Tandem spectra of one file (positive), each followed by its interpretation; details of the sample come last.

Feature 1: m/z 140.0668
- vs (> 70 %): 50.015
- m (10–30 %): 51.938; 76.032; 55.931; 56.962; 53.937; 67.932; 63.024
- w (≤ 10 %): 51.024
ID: Ion C5H11NNaO2+, likely [M+Na]+ of C5H11NO2; structure open. Another ion of the same compound would help confirm this. Confidence 0.78. Elutes at 57 s.
Peak formulas, by exact mass: 51.024: C4H3+ (CH8NNaO2 lost); 63.024: C5H3+ (H8NNaO2 lost)

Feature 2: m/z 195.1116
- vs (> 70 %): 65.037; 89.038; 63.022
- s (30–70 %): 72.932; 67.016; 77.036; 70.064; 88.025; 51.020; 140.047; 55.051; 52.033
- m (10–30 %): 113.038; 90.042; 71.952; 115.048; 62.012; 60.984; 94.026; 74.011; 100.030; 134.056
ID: Ion formula probably C10H15N2O2+. Confidence 0.70. Elutes at 59 s.
Peak formulas, by exact mass: 63.022: C5H3+; 65.037: C5H5+; 67.016: C4H3O+; 70.064: C4H8N+; 89.038: C7H5+; 113.038: C9H5+ (CH10N2O2 lost)

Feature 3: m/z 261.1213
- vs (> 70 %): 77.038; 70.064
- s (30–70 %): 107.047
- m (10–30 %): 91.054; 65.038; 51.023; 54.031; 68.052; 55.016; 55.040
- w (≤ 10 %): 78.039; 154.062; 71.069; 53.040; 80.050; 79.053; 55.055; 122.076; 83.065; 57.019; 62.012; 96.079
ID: Likely cyclo(tyrosyl-prolyl), O=C1NC(Cc2ccc(O)cc2)C(=O)N2CCCC12 or a close isomer (C14H16N2O3, [M+H]+). Confidence 0.89. Elutes at 60 s.
Candidates for C14H16N2O3 [M+H]+, with the chance of each: 0.89 cyclo(tyrosyl-prolyl), O=C1NC(Cc2ccc(O)cc2)C(=O)N2CCCC12; 0.11 not listed
Peak formulas, by exact mass: 51.023: C4H3+; 55.016: C3H3O+; 55.055: C4H7+; 65.038: C5H5+; 70.064: C4H8N+; 77.038: C6H5+; 79.053: C6H7+; 80.050: C5H6N+; 91.054: C7H7+; 96.079: C6H10N+; 107.047: C7H7O+

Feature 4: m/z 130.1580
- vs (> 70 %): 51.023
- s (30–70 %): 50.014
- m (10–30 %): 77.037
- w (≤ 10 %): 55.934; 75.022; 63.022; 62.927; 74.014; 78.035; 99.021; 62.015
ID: Ion formula C8H20N+; adduct and structure open. Elutes at 64 s.

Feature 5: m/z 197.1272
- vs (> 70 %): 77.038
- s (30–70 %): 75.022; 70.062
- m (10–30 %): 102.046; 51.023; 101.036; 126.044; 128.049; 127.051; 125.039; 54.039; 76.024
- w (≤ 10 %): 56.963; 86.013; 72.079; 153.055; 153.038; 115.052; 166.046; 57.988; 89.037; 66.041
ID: Ion C10H17N2O2+, likely [M+H]+ of C10H16N2O2; structure open. Confidence 0.79. Elutes at 65 s.
Peak formulas, by exact mass: 51.023: C4H3+; 72.079: C4H10N+; 77.038: C6H5+; 89.037: C7H5+; 101.036: C3H5N2O2+ (C7H12 lost); 127.051: C5H7N2O2+ (C5H10 lost)

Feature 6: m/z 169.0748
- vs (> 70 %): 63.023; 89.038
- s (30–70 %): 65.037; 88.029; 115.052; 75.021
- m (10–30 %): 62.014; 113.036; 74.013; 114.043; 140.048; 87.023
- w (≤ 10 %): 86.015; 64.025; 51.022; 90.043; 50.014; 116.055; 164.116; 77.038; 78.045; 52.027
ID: Tentatively Norharman, c1ccc2c(c1)[nH]c1cnccc12 (C11H8N2, [M+H]+). Confidence 0.53. Elutes at 66 s.
Candidates for C11H8N2 [M+H]+, with the chance of each: 0.53 Norharman, c1ccc2c(c1)[nH]c1cnccc12; 0.04 C1=Cc2c[nH]c3cccc(c23)C=N1; 0.43 not listed
Peak formulas, by exact mass: 51.022: C4H3+; 63.023: C5H3+; 65.037: C5H5+; 77.038: C6H5+ (C5H4N2 lost); 89.038: C7H5+ (C4H4N2 lost); 140.048: C10H6N+ (CH3N lost)

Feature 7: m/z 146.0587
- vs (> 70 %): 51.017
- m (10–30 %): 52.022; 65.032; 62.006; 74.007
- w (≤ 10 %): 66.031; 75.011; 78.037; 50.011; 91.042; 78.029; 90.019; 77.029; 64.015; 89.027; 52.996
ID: Ion formula C9H8NO+; adduct and structure open. This scan alone may not settle the call. Some main peaks are unassigned, so the spectrum may be mixed. Elutes at 69 s.

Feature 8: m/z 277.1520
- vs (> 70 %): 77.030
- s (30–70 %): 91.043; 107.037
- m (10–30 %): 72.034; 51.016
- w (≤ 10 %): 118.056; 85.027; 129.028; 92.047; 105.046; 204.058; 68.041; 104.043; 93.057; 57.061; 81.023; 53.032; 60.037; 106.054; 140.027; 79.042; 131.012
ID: Ion formula C15H21N2O3+; adduct and structure open. This scan alone may not settle the call. Some main peaks are unassigned, so the spectrum may be mixed. Elutes at 69 s.

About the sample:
Source: Antarctic bacteria
MS platform: Agilent QTOF
Preparation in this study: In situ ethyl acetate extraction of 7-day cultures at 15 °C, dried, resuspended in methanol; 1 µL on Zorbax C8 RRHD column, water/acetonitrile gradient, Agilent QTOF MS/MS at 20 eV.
This injection: treatment: lipopolysaccharide (LPS); medium: IMA
Dataset: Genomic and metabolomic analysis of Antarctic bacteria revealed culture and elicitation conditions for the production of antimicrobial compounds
